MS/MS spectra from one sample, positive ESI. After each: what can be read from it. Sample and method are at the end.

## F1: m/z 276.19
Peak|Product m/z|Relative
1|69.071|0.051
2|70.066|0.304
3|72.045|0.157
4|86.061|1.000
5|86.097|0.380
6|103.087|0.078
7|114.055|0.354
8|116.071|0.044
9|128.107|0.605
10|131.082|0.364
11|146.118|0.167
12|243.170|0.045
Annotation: Fragments with one fitting formula: 146.118 C7H16NO2+, 131.082 C5H11N2O2+, 128.107 C7H14NO+, 72.045 C3H6NO+, 70.066 C4H8N+, 69.071 C5H9+. Commonly read as 70.066 (proline immonium), though other structures fit. RT 1.3 min.

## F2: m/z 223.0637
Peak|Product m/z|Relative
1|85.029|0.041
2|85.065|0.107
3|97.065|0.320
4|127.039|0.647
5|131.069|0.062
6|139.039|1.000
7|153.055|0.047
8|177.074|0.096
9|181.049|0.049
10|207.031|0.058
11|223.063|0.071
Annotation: Fragments with one fitting formula: 97.065 C6H9O+, 85.065 C5H9O+. RT 1.4 min.

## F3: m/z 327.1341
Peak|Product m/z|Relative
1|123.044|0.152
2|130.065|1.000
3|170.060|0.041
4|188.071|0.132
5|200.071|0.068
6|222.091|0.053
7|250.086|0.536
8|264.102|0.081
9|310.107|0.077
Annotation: Fragments with one fitting formula: 130.065 C9H8N+, 123.044 C7H7O2+. Commonly read as 130.065 (indole methylene), though other structures fit. RT 1.4 min.

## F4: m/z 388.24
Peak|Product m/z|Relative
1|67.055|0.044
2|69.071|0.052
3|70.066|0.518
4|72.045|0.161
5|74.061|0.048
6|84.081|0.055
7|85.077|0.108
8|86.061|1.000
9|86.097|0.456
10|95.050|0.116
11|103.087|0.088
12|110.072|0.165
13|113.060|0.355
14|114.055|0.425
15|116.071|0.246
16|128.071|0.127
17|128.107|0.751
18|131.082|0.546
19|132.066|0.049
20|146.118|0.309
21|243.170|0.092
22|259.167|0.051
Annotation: Fragments with one fitting formula: 146.118 C7H16NO2+, 131.082 C5H11N2O2+, 128.107 C7H14NO+, 128.071 C6H10NO2+, 116.071 C5H10NO2+, 114.055 C5H8NO2+, 113.060 C6H9O2+, 110.072 C5H8N3+, 103.087 C4H11N2O+, 95.050 C6H7O+, 86.097 C5H12N+, 86.061 C4H8NO+, 85.077 C4H9N2+, 84.081 C5H10N+, 72.045 C3H6NO+, 70.066 C4H8N+, 69.071 C5H9+. Commonly read as 110.072 (histidine immonium), 86.097 (leucine or isoleucine immonium), 70.066 (proline immonium), though other structures fit. RT 1.4 min.

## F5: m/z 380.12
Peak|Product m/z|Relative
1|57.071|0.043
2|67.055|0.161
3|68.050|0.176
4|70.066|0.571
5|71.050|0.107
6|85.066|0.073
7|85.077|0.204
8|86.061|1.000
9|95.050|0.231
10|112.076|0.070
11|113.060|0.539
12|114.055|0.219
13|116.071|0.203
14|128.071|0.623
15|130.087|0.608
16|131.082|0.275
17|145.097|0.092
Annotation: Fragments with one fitting formula: 145.097 C6H13N2O2+, 131.082 C5H11N2O2+, 130.087 C6H12NO2+, 128.071 C6H10NO2+, 116.071 C5H10NO2+, 114.055 C5H8NO2+, 113.060 C6H9O2+, 112.076 C6H10NO+, 95.050 C6H7O+, 86.061 C4H8NO+, 85.077 C4H9N2+, 71.050 C4H7O+. RT 1.4 min.

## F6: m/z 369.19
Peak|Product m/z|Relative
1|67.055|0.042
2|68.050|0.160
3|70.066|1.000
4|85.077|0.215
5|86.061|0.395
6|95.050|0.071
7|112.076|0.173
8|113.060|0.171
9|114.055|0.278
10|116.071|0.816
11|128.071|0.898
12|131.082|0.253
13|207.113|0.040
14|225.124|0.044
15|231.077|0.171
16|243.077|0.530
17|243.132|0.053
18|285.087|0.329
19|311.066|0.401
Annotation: Fragments with one fitting formula: 131.082 C5H11N2O2+, 128.071 C6H10NO2+, 116.071 C5H10NO2+, 114.055 C5H8NO2+, 113.060 C6H9O2+, 112.076 C6H10NO+, 95.050 C6H7O+, 86.061 C4H8NO+, 85.077 C4H9N2+, 68.050 C4H6N+. RT 1.4 min.

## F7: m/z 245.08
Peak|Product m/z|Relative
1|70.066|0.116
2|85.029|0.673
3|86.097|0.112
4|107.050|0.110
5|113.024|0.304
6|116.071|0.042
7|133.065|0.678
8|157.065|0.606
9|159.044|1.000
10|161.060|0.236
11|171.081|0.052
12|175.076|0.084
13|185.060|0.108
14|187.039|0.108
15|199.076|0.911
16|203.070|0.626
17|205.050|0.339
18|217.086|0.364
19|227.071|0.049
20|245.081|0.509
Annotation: Fragments with one fitting formula: 157.065 C11H9O+, 113.024 C5H5O3+, 107.050 C7H7O+, 86.097 C5H12N+, 85.029 C4H5O2+. RT 1.4 min.

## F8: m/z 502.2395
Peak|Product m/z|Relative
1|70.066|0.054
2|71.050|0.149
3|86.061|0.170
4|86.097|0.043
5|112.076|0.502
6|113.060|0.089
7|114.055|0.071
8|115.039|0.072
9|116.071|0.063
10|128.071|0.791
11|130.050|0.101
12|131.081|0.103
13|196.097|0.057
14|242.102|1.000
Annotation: Fragments with one fitting formula: 131.081 C5H11N2O2+, 130.050 C5H8NO3+, 128.071 C6H10NO2+, 116.071 C5H10NO2+, 115.039 C5H7O3+, 114.055 C5H8NO2+, 113.060 C6H9O2+, 112.076 C6H10NO+, 86.061 C4H8NO+, 71.050 C4H7O+, 70.066 C4H8N+. RT 1.4 min.

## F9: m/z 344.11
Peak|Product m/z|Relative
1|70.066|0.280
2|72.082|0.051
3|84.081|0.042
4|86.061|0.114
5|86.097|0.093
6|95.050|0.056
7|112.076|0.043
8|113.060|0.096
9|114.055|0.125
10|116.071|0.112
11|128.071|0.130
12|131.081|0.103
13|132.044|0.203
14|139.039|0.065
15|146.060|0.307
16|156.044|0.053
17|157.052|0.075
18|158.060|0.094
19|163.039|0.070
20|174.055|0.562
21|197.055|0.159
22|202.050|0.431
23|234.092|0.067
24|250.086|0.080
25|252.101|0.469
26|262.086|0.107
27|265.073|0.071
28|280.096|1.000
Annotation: Fragments with one fitting formula: 132.044 C8H6NO+, 131.081 C5H11N2O2+, 128.071 C6H10NO2+, 116.071 C5H10NO2+, 114.055 C5H8NO2+, 113.060 C6H9O2+, 95.050 C6H7O+, 86.097 C5H12N+, 86.061 C4H8NO+, 72.082 C4H10N+, 70.066 C4H8N+. Commonly read as 70.066 (proline immonium), though other structures fit. RT 1.5 min.

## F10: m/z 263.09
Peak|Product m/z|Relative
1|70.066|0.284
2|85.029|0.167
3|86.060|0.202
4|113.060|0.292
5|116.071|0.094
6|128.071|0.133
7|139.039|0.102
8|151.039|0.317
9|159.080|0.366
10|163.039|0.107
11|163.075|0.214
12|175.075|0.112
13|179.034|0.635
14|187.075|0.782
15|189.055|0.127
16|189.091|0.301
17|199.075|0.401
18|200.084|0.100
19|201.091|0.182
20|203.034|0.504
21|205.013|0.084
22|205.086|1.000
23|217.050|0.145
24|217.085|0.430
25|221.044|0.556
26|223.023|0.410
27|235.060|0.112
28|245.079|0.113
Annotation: Fragments with one fitting formula: 116.071 C5H10NO2+, 113.060 C6H9O2+, 86.060 C4H8NO+, 85.029 C4H5O2+, 70.066 C4H8N+. Commonly read as 70.066 (proline immonium), though other structures fit. RT 1.5 min.

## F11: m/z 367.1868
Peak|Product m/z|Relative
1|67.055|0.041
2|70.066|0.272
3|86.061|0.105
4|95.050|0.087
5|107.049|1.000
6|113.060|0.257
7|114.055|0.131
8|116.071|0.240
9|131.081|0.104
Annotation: Fragments with one fitting formula: 116.071 C5H10NO2+, 114.055 C5H8NO2+, 113.060 C6H9O2+, 107.049 C7H7O+, 95.050 C6H7O+, 86.061 C4H8NO+, 70.066 C4H8N+. Commonly read as 70.066 (proline immonium), though other structures fit. RT 1.5 min.

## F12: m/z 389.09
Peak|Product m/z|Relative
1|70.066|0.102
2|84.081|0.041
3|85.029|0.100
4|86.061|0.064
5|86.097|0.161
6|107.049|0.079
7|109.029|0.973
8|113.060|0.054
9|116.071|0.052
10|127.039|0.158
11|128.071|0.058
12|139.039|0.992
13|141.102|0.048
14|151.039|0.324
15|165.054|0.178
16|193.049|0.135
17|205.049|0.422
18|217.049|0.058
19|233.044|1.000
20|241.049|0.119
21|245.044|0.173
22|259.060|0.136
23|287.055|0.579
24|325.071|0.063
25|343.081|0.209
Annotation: Fragments with one fitting formula: 128.071 C6H10NO2+, 116.071 C5H10NO2+, 113.060 C6H9O2+, 109.029 C6H5O2+, 107.049 C7H7O+, 86.097 C5H12N+, 86.061 C4H8NO+, 85.029 C4H5O2+, 70.066 C4H8N+. Commonly read as 86.097 (leucine or isoleucine immonium), though other structures fit. RT 1.5 min.

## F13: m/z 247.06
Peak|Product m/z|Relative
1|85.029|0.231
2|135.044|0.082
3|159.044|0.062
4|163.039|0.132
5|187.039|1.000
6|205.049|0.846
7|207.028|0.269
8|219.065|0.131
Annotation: Fragments with one fitting formula: 85.029 C4H5O2+. RT 1.5 min.

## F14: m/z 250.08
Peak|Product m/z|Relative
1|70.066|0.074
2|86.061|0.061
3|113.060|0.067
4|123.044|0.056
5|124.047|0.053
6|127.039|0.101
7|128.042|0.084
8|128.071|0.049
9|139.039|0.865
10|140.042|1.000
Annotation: Fragments with one fitting formula: 123.044 C7H7O2+, 113.060 C6H9O2+, 86.061 C4H8NO+, 70.066 C4H8N+. RT 1.5 min.

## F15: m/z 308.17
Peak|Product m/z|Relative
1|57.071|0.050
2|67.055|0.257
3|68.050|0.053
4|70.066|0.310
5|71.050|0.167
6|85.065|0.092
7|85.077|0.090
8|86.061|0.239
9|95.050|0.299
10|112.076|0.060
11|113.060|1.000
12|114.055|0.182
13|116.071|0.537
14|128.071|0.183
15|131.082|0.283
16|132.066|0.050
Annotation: Fragments with one fitting formula: 131.082 C5H11N2O2+, 128.071 C6H10NO2+, 116.071 C5H10NO2+, 114.055 C5H8NO2+, 113.060 C6H9O2+, 112.076 C6H10NO+, 95.050 C6H7O+, 86.061 C4H8NO+, 85.077 C4H9N2+, 85.065 C5H9O+, 71.050 C4H7O+, 70.066 C4H8N+, 68.050 C4H6N+, 67.055 C5H7+. Commonly read as 70.066 (proline immonium), though other structures fit. RT 1.6 min.

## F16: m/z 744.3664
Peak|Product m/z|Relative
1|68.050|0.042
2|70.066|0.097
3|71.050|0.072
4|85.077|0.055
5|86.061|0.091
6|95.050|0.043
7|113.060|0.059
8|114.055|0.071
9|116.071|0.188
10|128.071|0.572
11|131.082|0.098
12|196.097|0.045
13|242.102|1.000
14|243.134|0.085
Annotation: Fragments with one fitting formula: 131.082 C5H11N2O2+, 128.071 C6H10NO2+, 116.071 C5H10NO2+, 114.055 C5H8NO2+, 113.060 C6H9O2+, 86.061 C4H8NO+, 85.077 C4H9N2+, 71.050 C4H7O+, 70.066 C4H8N+. RT 1.6 min.

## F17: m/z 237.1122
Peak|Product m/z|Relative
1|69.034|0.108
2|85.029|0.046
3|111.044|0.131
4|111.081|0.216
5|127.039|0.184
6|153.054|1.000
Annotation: Fragments with one fitting formula: 127.039 C6H7O3+, 111.081 C7H11O+, 111.044 C6H7O2+, 69.034 C4H5O+. RT 1.6 min.

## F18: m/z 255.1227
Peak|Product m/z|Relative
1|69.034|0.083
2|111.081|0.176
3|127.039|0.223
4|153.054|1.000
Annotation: Fragments with one fitting formula: 127.039 C6H7O3+, 111.081 C7H11O+, 69.034 C4H5O+. RT 1.6 min.

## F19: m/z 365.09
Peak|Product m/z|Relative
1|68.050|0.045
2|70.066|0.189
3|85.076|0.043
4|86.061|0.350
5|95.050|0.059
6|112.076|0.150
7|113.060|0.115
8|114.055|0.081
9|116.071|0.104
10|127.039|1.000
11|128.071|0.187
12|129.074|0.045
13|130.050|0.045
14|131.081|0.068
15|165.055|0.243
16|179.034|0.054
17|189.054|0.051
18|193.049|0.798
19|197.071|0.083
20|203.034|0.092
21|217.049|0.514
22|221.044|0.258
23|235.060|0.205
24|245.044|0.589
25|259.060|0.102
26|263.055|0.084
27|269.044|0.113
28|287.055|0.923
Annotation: Fragments with one fitting formula: 128.071 C6H10NO2+, 127.039 C6H7O3+, 116.071 C5H10NO2+, 114.055 C5H8NO2+, 113.060 C6H9O2+, 112.076 C6H10NO+, 95.050 C6H7O+, 86.061 C4H8NO+, 70.066 C4H8N+. Commonly read as 70.066 (proline immonium), though other structures fit. RT 1.6 min.

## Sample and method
Sample origin: Penicillium sp.
Mass spectrometer: Q-Exactive Plus
Preparation in this study: Q-Exactive Plus, data-dependent MS2, positive mode.
This injection: method: Q-Exactive Plus, ddMS2, positive mode; medium: potato dextrose broth, SPE-depleted
Title: Penicillium sp SPE DepletedMedia
